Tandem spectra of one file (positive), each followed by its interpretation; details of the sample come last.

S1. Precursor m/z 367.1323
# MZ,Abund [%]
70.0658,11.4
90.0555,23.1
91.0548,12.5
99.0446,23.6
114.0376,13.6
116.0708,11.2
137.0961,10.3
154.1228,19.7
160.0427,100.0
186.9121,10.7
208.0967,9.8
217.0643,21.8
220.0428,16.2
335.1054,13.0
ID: Ion formula probably C17H23N2O5S+. (p = 0.59). tR 3.5 min.
Peak formulas, by exact mass: 70.0658 = C4H8N+; 90.0555 = C3H8NO2+; 91.0548 = C7H7+; 99.0446 = C5H7O2+; 114.0376 = C5H8NS+; 116.0708 = C5H10NO2+; 137.0961 = C9H13O+; 154.1228 = C9H16NO+; 160.0427 = C6H10NO2S+; 208.0967 = C11H14NO3+ (loss of C6H9NO2S); 217.0643 = C8H13N2O3S+ (loss of C9H10O2); 220.0428 = C11H10NO2S+ (loss of C6H13NO3)

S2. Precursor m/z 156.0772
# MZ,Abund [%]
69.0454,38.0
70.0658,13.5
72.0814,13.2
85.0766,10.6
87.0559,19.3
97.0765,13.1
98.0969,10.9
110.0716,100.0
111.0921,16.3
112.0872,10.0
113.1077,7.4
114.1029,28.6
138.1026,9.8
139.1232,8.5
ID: Tentatively histidine, NC(Cc1c[nH]cn1)C(=O)O (C6H9N3O2, [M+H]+). (p = 0.63). tR 7.5 min.
Ranked candidates for C6H9N3O2 [M+H]+: 63% histidine, NC(Cc1c[nH]cn1)C(=O)O; 37% something else
Peak formulas, by exact mass: 69.0454 = C3H5N2+ (loss of C3H5NO2); 70.0658 = C4H8N+ (loss of C2H2N2O2); 72.0814 = C4H10N+ (loss of C2N2O2); 85.0766 = C4H9N2+ (loss of C2HNO2); 87.0559 = C3H7N2O+ (loss of C3H3NO); 97.0765 = C5H9N2+ (loss of CHNO2); 110.0716 = C5H8N3+ (loss of CH2O2); 112.0872 = C5H10N3+ (loss of CO2)

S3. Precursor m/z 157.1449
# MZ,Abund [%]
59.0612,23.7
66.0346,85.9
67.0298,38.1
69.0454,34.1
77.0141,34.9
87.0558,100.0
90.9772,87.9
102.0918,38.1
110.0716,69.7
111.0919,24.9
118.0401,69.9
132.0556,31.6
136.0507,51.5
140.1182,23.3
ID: Ion formula probably C7H17N4+. Some main peaks are unassigned, so the spectrum may be mixed. tR 8.1 min.

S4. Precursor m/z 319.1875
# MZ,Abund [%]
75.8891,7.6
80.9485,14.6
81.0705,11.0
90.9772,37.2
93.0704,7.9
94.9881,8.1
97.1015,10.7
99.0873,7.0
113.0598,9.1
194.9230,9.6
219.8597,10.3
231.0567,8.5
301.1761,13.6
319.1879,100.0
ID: By mass alone: 113.0598 C6H9O2+, 97.1015 C7H13+, 93.0704 C7H9+, 81.0705 C6H9+. tR 4.6 min.

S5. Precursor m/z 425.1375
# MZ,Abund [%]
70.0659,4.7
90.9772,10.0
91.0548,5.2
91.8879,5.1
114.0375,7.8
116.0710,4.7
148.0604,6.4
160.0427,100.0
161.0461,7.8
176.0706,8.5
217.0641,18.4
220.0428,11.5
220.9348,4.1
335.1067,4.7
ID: Formula candidates: C19H25N2O7S+, score 0.38. By mass alone: 91.0548 C7H7+. tR 3.5 min.

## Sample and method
Species named by the depositors: Homo sapiens
Acquired on: Q Exactive
Study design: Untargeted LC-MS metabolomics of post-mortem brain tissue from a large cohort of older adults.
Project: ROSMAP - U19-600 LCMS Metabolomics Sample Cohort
Tags: brain
